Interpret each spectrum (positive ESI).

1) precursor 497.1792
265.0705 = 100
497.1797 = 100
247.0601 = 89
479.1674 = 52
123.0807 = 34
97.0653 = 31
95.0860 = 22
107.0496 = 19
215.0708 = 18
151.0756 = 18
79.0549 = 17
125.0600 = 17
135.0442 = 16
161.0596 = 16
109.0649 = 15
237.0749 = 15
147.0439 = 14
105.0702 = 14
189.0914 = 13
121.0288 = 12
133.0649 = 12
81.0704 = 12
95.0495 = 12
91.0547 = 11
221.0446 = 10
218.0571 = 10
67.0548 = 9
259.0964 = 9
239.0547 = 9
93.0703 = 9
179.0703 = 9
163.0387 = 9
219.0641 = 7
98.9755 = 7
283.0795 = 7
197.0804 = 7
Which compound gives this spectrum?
Tentative formulas, best first: C20H34O12P+ (score 0.74, explains 96%); C25H30NaO9+ (score 0.15, explains 96%). Under C20H34O12P+: fragment formulas: 479.1674 C20H32O11P+, 265.0705 C13H13O6+, 259.0964 C15H15O4+, 247.0601 C13H11O5+, 239.0547 C11H11O6+, 221.0446 C11H9O5+, 215.0708 C13H11O3+, 197.0804 C10H13O4+, 189.0914 C12H13O2+, 179.0703 C10H11O3+, 163.0387 C9H7O3+, 161.0596 C10H9O2+, 151.0756 C9H11O2+, 147.0439 C9H7O2+, 135.0442 C8H7O2+, 133.0649 C9H9O+, 125.0600 C7H9O2+, 123.0807 C8H11O+, 121.0288 C7H5O2+, 109.0649 C7H9O+, 107.0496 C7H7O+, 105.0702 C8H9+, 97.0653 C6H9O+, 95.0860 C7H11+, 95.0495 C6H7O+, 93.0703 C7H9+, 91.0547 C7H7+, 81.0704 C6H9+, 79.0549 C6H7+, 67.0548 C5H7+. Energy setting: 27.5.

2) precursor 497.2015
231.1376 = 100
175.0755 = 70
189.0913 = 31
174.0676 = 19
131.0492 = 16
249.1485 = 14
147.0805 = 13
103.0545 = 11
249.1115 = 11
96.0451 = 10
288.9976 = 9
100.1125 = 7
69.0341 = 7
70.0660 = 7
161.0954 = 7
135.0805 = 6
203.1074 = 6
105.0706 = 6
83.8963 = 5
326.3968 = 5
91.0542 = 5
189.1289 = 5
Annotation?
Best ion formula, uncertain: C24H33O11+. Energy setting: 27.5.
Peak assignments: 249.1485: C15H21O3+; 231.1376: C15H19O2+; 203.1074: C13H15O2+; 189.0913: C12H13O2+; 175.0755: C11H11O2+; 174.0676: C11H10O2+•; 161.0954: C11H13O+; 147.0805: C10H11O+; 135.0805: C9H11O+; 131.0492: C9H7O+; 105.0706: C8H9+; 103.0545: C8H7+; 91.0542: C7H7+; 69.0341: C4H5O+

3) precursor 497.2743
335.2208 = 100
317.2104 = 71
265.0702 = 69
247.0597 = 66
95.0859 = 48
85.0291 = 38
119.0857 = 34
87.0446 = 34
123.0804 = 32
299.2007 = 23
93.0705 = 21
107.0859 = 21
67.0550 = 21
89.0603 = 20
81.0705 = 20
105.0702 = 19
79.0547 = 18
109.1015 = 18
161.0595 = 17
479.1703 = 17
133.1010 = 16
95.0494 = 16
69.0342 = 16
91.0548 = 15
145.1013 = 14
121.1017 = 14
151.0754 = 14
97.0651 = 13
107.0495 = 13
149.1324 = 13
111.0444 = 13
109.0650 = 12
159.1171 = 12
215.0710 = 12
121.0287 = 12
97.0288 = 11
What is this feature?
Ion formula C26H41O9+; adduct and structure open. Energy setting: 27.5.
Peak assignments: 299.2007: C20H27O2+; 265.0702: C13H13O6+; 247.0597: C13H11O5+; 215.0710: C13H11O3+; 161.0595: C10H9O2+; 159.1171: C12H15+; 151.0754: C9H11O2+; 149.1324: C11H17+; 145.1013: C11H13+; 133.1010: C10H13+; 123.0804: C8H11O+; 121.1017: C9H13+; 121.0287: C7H5O2+; 119.0857: C9H11+; 111.0444: C6H7O2+; 109.1015: C8H13+; 109.0650: C7H9O+; 107.0859: C8H11+; 107.0495: C7H7O+; 105.0702: C8H9+; 97.0651: C6H9O+; 97.0288: C5H5O2+; 95.0859: C7H11+; 95.0494: C6H7O+; 93.0705: C7H9+; 91.0548: C7H7+; 89.0603: C4H9O2+; 87.0446: C4H7O2+; 85.0291: C4H5O2+; 81.0705: C6H9+; 79.0547: C6H7+; 69.0342: C4H5O+; 67.0550: C5H7+

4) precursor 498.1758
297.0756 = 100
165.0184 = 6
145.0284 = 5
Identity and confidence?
Best ion formula, uncertain: C26H28NO9+. Energy setting: 27.5.
Peak assignments: 297.0756: C17H13O5+; 165.0184: C8H5O4+; 145.0284: C9H5O2+

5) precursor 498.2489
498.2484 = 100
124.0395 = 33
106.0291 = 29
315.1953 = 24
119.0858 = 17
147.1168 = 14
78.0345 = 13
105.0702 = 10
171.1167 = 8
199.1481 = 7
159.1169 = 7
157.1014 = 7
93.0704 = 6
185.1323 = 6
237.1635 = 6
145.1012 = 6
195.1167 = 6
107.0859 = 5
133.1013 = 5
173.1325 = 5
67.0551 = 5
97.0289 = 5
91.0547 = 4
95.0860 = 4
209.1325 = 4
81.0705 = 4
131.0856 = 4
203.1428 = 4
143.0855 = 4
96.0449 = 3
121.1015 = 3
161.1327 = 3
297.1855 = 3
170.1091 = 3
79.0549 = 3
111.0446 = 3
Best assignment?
Ion C28H36NO7+, likely [M+H]+ of C28H35NO7; structure open. Likely class: Prenol lipids. Energy setting: 27.5.
Peak assignments: 498.2484: precursor; 315.1953: C20H27O3+; 297.1855: C20H25O2+; 237.1635: C18H21+; 209.1325: C16H17+; 203.1428: C14H19O+; 199.1481: C15H19+; 195.1167: C15H15+; 185.1323: C14H17+; 173.1325: C13H17+; 171.1167: C13H15+; 161.1327: C12H17+; 159.1169: C12H15+; 157.1014: C12H13+; 147.1168: C11H15+; 145.1012: C11H13+; 143.0855: C11H11+; 133.1013: C10H13+; 131.0856: C10H11+; 124.0395: C6H6NO2+; 121.1015: C9H13+; 119.0858: C9H11+; 111.0446: C6H7O2+; 107.0859: C8H11+; 106.0291: C6H4NO+; 105.0702: C8H9+; 97.0289: C5H5O2+; 96.0449: C5H6NO+; 95.0860: C7H11+; 93.0704: C7H9+; 91.0547: C7H7+; 81.0705: C6H9+; 79.0549: C6H7+; 78.0345: C5H4N+; 67.0551: C5H7+

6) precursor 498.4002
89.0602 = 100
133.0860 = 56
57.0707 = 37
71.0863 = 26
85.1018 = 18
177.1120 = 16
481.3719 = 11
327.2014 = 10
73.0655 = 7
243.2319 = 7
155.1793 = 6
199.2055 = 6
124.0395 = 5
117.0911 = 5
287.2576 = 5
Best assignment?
Tentatively CCCCCCCCCCCOCCOCCOCCOCCOCCOCCOCCO or a related isomer (C25H52O8, [M+NH4]+). Likely class: Organooxygen compounds. Energy setting: 27.5.
Peak assignments: 327.2014: C14H31O8+; 243.2319: C15H31O2+; 199.2055: C13H27O+; 177.1120: C8H17O4+; 155.1793: C11H23+; 133.0860: C6H13O3+; 117.0911: C6H13O2+; 89.0602: C4H9O2+; 85.1018: C6H13+; 73.0655: C4H9O+; 71.0863: C5H11+; 57.0707: C4H9+
Candidates for C25H52O8 [M+NH4]+, with the chance of each: 30% CCCCCCCCCCOCC(C)OCCOCCOCCOCCOCCOCCO; 12% CCCCCCCCCCCOCCOCCOCCOCCOCCOCCOCCO; 58% not listed

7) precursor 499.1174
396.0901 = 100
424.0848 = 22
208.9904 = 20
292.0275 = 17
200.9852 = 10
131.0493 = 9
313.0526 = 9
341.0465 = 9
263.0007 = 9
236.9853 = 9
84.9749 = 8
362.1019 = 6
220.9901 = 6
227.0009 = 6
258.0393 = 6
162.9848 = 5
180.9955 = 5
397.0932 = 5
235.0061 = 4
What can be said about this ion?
Mass differences fit C2H5NO2 to 424.0848. Tentative formulas, best first: C24H23N2O8S+ (score 0.45, explains 95%). Energy setting: 27.5.

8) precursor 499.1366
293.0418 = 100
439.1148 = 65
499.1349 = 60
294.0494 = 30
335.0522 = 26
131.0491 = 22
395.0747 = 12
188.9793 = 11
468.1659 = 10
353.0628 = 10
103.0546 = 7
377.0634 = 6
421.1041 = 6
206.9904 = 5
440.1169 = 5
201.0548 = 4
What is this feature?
Mass differences fit C2H4O2 to 439.1148. Tentative formulas, best first: C22H28O11P+ (score 0.62, explains 90%); C27H24NaO8+ (score 0.34, explains 90%). The first would be C22H27O11P as [M+H]+. Under C22H28O11P+: assigned ions: 439.1148 C20H24O9P+, 421.1041 C20H22O8P+, 395.0747 C14H20O11P+, 377.0634 C14H18O10P+, 353.0628 C12H18O10P+, 335.0522 C12H16O9P+, 293.0418 C10H14O8P+, 206.9904 C2H8O9P+, 201.0548 C12H9O3+, 188.9793 C2H6O8P+, 131.0491 C9H7O+, 103.0546 C8H7+. Energy setting: 27.5.

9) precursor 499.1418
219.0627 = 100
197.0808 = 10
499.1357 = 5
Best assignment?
Best ion formula, uncertain: C20H28NaO13+. Energy setting: 27.5.
Peak assignments: 219.0627: C10H12NaO4+; 197.0808: C10H13O4+

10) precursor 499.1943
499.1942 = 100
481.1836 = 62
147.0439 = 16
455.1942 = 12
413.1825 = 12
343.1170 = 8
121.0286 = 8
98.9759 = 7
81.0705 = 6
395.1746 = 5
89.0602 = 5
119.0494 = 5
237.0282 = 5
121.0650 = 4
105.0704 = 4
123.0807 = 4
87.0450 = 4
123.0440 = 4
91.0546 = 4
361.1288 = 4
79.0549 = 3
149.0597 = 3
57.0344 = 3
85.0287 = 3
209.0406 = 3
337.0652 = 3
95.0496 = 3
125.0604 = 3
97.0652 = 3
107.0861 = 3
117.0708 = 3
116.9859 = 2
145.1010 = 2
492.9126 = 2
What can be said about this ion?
Best ion formula, uncertain: C25H32NaO9+. Energy setting: 27.5.
Peak assignments: 499.1942: precursor; 481.1836: C25H30NaO8+ (loss of H2O); 413.1825: C20H29O9+ (loss of C5H3Na); 361.1288: C19H21O7+; 343.1170: C19H19O6+; 149.0597: C9H9O2+; 147.0439: C9H7O2+; 145.1010: C11H13+; 125.0604: C7H9O2+; 123.0807: C8H11O+; 123.0440: C7H7O2+; 121.0650: C8H9O+; 121.0286: C7H5O2+; 119.0494: C8H7O+; 117.0708: C9H9+; 107.0861: C8H11+; 105.0704: C8H9+; 97.0652: C6H9O+; 95.0496: C6H7O+; 91.0546: C7H7+; 89.0602: C4H9O2+; 87.0450: C4H7O2+; 85.0287: C4H5O2+; 81.0705: C6H9+; 79.0549: C6H7+; 57.0344: C3H5O+

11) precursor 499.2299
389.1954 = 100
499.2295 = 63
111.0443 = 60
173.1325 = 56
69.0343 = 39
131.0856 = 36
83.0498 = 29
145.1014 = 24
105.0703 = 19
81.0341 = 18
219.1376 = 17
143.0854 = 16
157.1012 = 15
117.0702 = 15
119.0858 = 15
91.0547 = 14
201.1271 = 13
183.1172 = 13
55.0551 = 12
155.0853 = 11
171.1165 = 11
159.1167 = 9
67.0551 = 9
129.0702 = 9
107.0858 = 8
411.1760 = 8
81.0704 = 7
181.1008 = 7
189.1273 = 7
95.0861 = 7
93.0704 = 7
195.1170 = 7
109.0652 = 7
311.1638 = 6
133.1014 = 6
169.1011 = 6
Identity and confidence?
Best ion formula, uncertain: C26H36NaO8+. Energy setting: 27.5.
Peak assignments: 499.2295: precursor; 311.1638: C20H23O3+; 219.1376: C14H19O2+; 201.1271: C14H17O+; 195.1170: C15H15+; 189.1273: C13H17O+; 183.1172: C14H15+; 181.1008: C14H13+; 173.1325: C13H17+; 171.1165: C13H15+; 169.1011: C13H13+; 159.1167: C12H15+; 157.1012: C12H13+; 155.0853: C12H11+; 145.1014: C11H13+; 143.0854: C11H11+; 133.1014: C10H13+; 131.0856: C10H11+; 129.0702: C10H9+; 119.0858: C9H11+; 117.0702: C9H9+; 111.0443: C6H7O2+; 109.0652: C7H9O+; 107.0858: C8H11+; 105.0703: C8H9+; 95.0861: C7H11+; 93.0704: C7H9+; 91.0547: C7H7+; 83.0498: C5H7O+; 81.0704: C6H9+; 81.0341: C5H5O+; 69.0343: C4H5O+; 67.0551: C5H7+; 55.0551: C4H7+
Candidates for C26H36O8 [M+Na]+, with the chance of each: 15% C=C1CCC2C(C)(COC(C)=O)C(OC(C)=O)CCC2(C)C1CC(OC(C)=O)C1=CCOC1=O; 8% Triacetylandrographolide, C=C1CCC2C(C)(COC(C)=O)C(OC(C)=O)CCC2(C)C1CC=C1C(=O)OCC1OC(C)=O; 5% CC(=O)OCC12CCCC3C(C)(CC(OC(C)=O)c4ccoc4)C(C)CC(OC(C)=O)C31CO2; 4% CC(=O)OCC12C(OC(C)=O)CC(C)C(C)(CC(OC(C)=O)c3ccoc3)C1CCCC21CO1; 68% not listed

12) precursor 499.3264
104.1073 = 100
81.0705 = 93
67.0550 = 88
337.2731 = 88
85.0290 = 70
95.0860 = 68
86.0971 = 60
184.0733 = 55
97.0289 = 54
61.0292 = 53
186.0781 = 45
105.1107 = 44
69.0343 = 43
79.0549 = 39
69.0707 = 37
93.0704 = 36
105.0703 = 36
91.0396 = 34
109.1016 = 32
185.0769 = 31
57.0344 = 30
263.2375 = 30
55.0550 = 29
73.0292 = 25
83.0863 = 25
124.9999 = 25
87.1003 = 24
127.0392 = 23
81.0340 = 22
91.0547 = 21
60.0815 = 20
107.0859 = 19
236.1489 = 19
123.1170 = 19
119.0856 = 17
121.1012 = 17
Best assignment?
Mass differences fit C6H10O5 to 337.2731. Fragments with one fitting formula: 127.0392 C6H7O3+, 123.1170 C9H15+, 121.1012 C9H13+, 119.0856 C9H11+, 109.1016 C8H13+, 107.0859 C8H11+, 105.0703 C8H9+, 104.1073 C5H14NO+, 97.0289 C5H5O2+, 95.0860 C7H11+, 93.0704 C7H9+, 91.0547 C7H7+, 91.0396 C3H7O3+, 86.0971 C5H12N+, 85.0290 C4H5O2+, 81.0705 C6H9+, 81.0340 C5H5O+, 79.0549 C6H7+. Energy setting: 27.5.

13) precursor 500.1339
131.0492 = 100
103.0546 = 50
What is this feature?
Best ion formula, uncertain: C28H22NO8+. Energy setting: 27.5.
Peak assignments: 131.0492: C9H7O+; 103.0546: C8H7+

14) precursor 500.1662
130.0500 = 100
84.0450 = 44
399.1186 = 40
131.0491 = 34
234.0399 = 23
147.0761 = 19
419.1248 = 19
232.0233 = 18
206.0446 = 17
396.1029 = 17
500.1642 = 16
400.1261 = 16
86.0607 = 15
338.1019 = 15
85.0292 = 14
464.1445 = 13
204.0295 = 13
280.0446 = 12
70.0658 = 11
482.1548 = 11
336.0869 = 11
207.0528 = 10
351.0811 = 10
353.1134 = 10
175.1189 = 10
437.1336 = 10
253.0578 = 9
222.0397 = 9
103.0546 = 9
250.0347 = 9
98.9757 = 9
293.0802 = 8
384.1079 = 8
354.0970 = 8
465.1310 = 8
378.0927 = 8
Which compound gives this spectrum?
Best ion formula, uncertain: C24H26N3O9+. Energy setting: 27.5.
Peak assignments: 500.1642: precursor; 482.1548: C24H24N3O8+ (loss of H2O); 465.1310: C24H21N2O8+ (loss of H2O + NH3); 464.1445: C24H22N3O7+ (loss of 2 H2O); 437.1336: C23H21N2O7+ (loss of CH5NO2); 419.1248: C23H19N2O6+ (loss of CH7NO3); 400.1261: C20H20N2O7+•; 399.1186: C20H19N2O7+; 396.1029: C16H18N3O9+; 384.1079: C20H18NO7+; 378.0927: C16H16N3O8+; 354.0970: C19H16NO6+; 353.1134: C19H17N2O5+; 338.1019: C19H16NO5+; 336.0869: C19H14NO5+; 280.0446: C12H10NO7+; 250.0347: C11H8NO6+; 234.0399: C11H8NO5+; 222.0397: C10H8NO5+; 207.0528: C10H9NO4+•; 206.0446: C10H8NO4+; 204.0295: C10H6NO4+; 147.0761: C5H11N2O3+; 131.0491: C9H7O+; 130.0500: C5H8NO3+; 103.0546: C8H7+; 86.0607: C4H8NO+; 85.0292: C4H5O2+; 84.0450: C4H6NO+; 70.0658: C4H8N+

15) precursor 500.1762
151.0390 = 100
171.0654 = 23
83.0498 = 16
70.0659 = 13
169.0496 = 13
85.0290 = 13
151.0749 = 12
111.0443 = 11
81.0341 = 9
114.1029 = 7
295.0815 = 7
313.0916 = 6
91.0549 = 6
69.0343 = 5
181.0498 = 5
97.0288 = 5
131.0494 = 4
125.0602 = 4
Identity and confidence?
Tentatively COc1cc(C(=O)OCC2OC(Oc3cc(OC)c(O)c(OC)c3)C(O)C(O)C2O)ccc1O or a related isomer (C22H26O12, [M+NH4]+). Likely class: Tannins. Energy setting: 27.5.
Peak assignments: 313.0916: C14H17O8+; 295.0815: C14H15O7+; 181.0498: C9H9O4+; 171.0654: C8H11O4+; 169.0496: C8H9O4+; 151.0749: C9H11O2+; 151.0390: C8H7O3+; 131.0494: C9H7O+; 125.0602: C7H9O2+; 111.0443: C6H7O2+; 97.0288: C5H5O2+; 91.0549: C7H7+; 85.0290: C4H5O2+; 83.0498: C5H7O+; 81.0341: C5H5O+; 69.0343: C4H5O+

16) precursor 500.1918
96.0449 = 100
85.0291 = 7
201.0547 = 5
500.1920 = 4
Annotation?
Tentative formulas, best first: C26H30NO9+ (score 0.89, explains 86%). Under C26H30NO9+: fragment formulas: 201.0547 C12H9O3+, 96.0449 C5H6NO+, 85.0291 C4H5O2+. Energy setting: 27.5.

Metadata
Species named by the depositors: Scutellaria barbata
Acquired on: Q Exactive
Dataset: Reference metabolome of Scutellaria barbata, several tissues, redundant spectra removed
